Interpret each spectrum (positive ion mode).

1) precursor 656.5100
major (over 40%): [81.0705 [C6H9+]; 95.0871; 109.1015 [C8H13+]; 383.2413 [C21H35O6+]; 467.3731 [C28H51O5+]]
moderate (10 to 40%): [83.0869; 85.1024 [C6H13+]; 89.0611; 93.0709 [C7H9+]; 97.1026; 107.0867 [C8H11+]; 121.1029; 133.1023 [C10H13+]; 135.1182 [C10H15+]; 159.1180 [C12H15+]; 171.0164 [C6H5NO5+•]; 172.0162; 173.0121; 173.1197 [C12H15N+•]; 185.0309 [C4H9O8+]; 187.0291; 384.2520 [C21H36O6+•]; 447.3524; 468.3837]
minor (up to 10%): [123.1182 [C9H15+]; 133.0869; 147.1183 [C11H15+]; 186.0342]
What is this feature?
Tentative composition C37H70NO8+. Confidence 0.83. tR 6.3 min.

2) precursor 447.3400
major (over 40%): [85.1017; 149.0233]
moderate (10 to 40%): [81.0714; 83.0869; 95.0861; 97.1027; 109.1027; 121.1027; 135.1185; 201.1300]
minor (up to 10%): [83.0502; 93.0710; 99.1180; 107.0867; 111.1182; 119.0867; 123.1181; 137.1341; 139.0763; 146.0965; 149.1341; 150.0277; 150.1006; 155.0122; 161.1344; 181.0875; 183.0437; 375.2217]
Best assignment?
Fragments with one fitting formula: 123.1181 C9H15+, 119.0867 C9H11+, 111.1182 C8H15+, 107.0867 C8H11+, 95.0861 C7H11+, 93.0710 C7H9+, 85.1017 C6H13+, 83.0869 C6H11+, 83.0502 C5H7O+. tR 6.4 min.

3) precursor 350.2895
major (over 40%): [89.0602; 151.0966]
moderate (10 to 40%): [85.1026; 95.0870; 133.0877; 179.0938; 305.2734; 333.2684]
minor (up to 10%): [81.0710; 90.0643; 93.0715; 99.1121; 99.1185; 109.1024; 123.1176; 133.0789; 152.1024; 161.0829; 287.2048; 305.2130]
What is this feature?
Fragments with one fitting formula: 123.1176 C9H15+, 109.1024 C8H13+, 89.0602 C4H9O2+, 81.0710 C6H9+. tR 6.5 min.

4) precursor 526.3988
major (over 40%): [89.0602 [C4H9O2+]; 133.0858 [C6H13O3+]; 250.2527 [C17H32N+]]
moderate (10 to 40%): [81.0710 [C6H9+]; 85.1027; 95.0868 [C7H11+]; 177.1143 [C11H15NO+•]; 238.2573; 481.3820]
minor (up to 10%): [83.0866 [C6H11+]; 85.0983; 90.0641; 97.1022 [C7H13+]; 109.1022 [C8H13+]; 123.1177 [C9H15+]; 178.1159; 251.2594; 274.9063; 291.7506; 297.8874; 327.2059; 440.7065; 447.3561; 482.3825; 526.4026]
What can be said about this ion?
Tentative composition C26H56NO9+. A better scan would help confirm this. Confidence 0.63. tR 6.6 min.

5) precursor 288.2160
major (over 40%): [242.2113 [C14H28NO2+ (loss of CH2O2)]; 288.2167 [C15H30NO4+ (precursor)]]
moderate (10 to 40%): [128.1435 [C8H18N+]; 196.2089; 243.2186; 267.0586]
minor (up to 10%): [81.0712 [C6H9+]; 83.0865; 95.0870; 99.0816 [C6H11O+]; 101.0611 [C5H9O2+]; 112.1061; 112.1136; 124.0877; 129.1477; 156.0663; 159.0857; 166.1002; 171.0140; 197.2126; 198.2241; 215.9885; 236.8996; 237.8959; 242.8745; 265.0491; 265.8916]
Which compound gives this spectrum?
Tentative composition C15H30NO4+. Confidence 0.76. tR 6.6 min.

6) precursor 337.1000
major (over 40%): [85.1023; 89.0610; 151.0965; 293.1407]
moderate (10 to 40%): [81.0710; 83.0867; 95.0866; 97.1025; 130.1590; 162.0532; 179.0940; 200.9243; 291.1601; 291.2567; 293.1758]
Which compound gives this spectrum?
Fragments with one fitting formula: 130.1590 C8H20N+, 97.1025 C7H13+, 95.0866 C7H11+, 89.0610 C4H9O2+, 85.1023 C6H13+, 83.0867 C6H11+, 81.0710 C6H9+. tR 6.7 min.

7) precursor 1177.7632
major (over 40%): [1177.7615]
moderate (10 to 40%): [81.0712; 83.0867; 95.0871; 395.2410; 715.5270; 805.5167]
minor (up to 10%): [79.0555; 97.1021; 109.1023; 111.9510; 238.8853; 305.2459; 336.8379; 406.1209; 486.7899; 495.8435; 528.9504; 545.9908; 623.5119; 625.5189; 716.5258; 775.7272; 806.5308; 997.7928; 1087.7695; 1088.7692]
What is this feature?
Fragments with one fitting formula: 109.1023 C8H13+, 97.1021 C7H13+, 83.0867 C6H11+, 81.0712 C6H9+, 79.0555 C6H7+. tR 6.7 min.

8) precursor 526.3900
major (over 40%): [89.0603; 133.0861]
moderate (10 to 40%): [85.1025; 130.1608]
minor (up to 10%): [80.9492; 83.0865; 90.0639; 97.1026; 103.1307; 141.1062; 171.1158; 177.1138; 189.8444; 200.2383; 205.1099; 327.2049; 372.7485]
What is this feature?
Fragments with one fitting formula: 97.1026 C7H13+, 89.0603 C4H9O2+, 85.1025 C6H13+, 83.0865 C6H11+. tR 6.9 min.

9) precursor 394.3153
major (over 40%): [89.0602 [C4H9O2+]; 133.0861 [C6H13O3+]; 195.1228 [C8H19O5+]; 349.2945 [C19H41O5+ (loss of CH3NO)]]
moderate (10 to 40%): [85.1018 [C6H13+]; 90.9773; 158.9662; 349.2003; 349.2409]
minor (up to 10%): [81.0710; 83.0866 [C6H11+]; 85.0260; 95.0867 [C7H11+]; 104.9036; 107.0717 [C4H11O3+]; 130.1604; 151.0976 [C6H15O4+]; 173.0126; 174.9909; 177.1140; 189.0074; 192.9419; 196.1269; 303.1996; 313.1706; 331.1815; 350.3023; 354.3766]
What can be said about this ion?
C20H44NO6+; most likely C20H40O6 as [M+NH4]+. No structure assigned. Confidence 0.86. tR 6.9 min.
Candidates for C20H40O6 [M+NH4]+, with the chance of each: CCCCCCCCCCCOCCOCCOCCOCCOC=O (in silico) (0.11); CCCCCCCCC=COCCOCCOCCOCCOCCO (in silico) (0.03); other (0.86)

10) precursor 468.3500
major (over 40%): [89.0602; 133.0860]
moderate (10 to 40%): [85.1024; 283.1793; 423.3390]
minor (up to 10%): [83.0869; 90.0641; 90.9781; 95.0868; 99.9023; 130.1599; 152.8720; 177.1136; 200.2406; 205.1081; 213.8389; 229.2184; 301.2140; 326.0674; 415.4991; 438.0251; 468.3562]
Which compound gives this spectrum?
Fragments with one fitting formula: 89.0602 C4H9O2+, 85.1024 C6H13+. tR 6.9 min.

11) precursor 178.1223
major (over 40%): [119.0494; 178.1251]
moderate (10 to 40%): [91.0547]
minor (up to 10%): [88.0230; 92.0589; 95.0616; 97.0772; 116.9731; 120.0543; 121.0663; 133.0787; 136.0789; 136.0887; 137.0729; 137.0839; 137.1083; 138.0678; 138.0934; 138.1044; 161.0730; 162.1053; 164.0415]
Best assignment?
Losses from the precursor: C3H9N to 119.0494. Ranked ion formulas (unconfirmed): C11H16NO+ (score 0.74, explains 54%). Top candidate: [M+H]+ of C11H15NO. Assuming C11H16NO+: fragments: 119.0494 C8H7O+, 91.0547 C7H7+. tR 6.9 min.

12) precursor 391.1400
major (over 40%): [345.1320 [C19H21O6+ (loss of CH2O2)]]
moderate (10 to 40%): [149.0233 [C8H5O3+]; 200.2372; 331.1159; 346.1348; 363.1421 [C19H23O7+ (loss of CO)]; 391.1370 [C20H23O8+ (precursor)]]
minor (up to 10%): [120.9884; 150.0287; 167.0360; 173.0715; 199.0497; 255.0618; 332.1205; 345.0723; 345.0921; 347.1180; 364.1455]
Identity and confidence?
Tentative composition C20H23O8+. The call may need more than this one scan. Confidence 0.56. tR 7.5 min.

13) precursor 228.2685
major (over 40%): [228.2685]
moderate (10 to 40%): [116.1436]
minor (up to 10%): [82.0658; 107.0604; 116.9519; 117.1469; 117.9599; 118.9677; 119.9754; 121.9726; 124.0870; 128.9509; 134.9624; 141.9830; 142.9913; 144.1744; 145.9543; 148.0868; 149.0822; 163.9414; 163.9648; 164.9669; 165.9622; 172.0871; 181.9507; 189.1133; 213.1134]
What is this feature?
Composition C15H34N+; not identified further. tR 7.8 min.

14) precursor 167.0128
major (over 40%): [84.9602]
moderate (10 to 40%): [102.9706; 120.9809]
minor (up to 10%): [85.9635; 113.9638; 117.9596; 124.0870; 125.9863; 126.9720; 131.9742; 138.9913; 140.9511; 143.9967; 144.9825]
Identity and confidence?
Likely inorganic or metal-containing ion. Confidence 0.80. tR 7.8 min.

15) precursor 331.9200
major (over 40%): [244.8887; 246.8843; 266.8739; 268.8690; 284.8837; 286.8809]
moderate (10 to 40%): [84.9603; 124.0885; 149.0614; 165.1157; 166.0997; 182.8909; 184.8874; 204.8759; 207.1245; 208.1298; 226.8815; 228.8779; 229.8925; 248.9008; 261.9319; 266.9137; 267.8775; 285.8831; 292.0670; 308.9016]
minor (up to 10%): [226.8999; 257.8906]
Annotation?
Likely inorganic or metal-containing ion. Confidence 0.80. tR 7.8 min.

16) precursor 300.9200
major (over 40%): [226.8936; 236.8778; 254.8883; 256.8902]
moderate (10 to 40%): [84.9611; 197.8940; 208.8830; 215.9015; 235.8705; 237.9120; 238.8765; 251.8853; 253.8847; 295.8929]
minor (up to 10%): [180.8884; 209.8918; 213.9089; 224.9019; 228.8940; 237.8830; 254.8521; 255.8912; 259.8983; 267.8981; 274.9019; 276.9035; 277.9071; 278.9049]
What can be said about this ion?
Likely inorganic or metal-containing ion. Confidence 0.80. tR 7.8 min.

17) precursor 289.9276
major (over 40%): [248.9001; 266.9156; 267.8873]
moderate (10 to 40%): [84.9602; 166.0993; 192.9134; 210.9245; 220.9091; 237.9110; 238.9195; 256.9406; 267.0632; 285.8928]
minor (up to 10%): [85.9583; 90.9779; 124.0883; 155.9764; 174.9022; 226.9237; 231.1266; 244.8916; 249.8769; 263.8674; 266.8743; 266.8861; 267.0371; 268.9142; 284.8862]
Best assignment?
Likely inorganic or metal-containing ion. Confidence 0.80. tR 8.1 min.

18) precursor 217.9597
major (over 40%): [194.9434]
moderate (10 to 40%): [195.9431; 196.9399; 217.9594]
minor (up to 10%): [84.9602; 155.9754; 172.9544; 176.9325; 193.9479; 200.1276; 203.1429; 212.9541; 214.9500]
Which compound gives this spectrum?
Likely inorganic or metal-containing ion. Confidence 0.80. tR 8.6 min.

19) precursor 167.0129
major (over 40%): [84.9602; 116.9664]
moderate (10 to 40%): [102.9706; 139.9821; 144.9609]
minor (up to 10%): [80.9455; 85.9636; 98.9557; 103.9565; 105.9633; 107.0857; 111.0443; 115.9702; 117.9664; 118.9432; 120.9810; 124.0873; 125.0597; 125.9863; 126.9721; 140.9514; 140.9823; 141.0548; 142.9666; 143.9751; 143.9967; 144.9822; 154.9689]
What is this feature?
Likely inorganic or metal-containing ion. Confidence 0.80. tR 8.7 min.

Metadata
Species named by the depositors: Homo sapiens
MS platform: Q Exactive
Preparation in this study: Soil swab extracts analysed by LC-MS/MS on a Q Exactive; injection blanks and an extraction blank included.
Material: soil beneath corpse left hip
Treatment: corpse decomposition
Time: 4 days since placement
Health: pre rupture
Setting: pine forest
Title: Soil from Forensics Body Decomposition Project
Tags: Corpse, Swab, Decomposition
MassIVE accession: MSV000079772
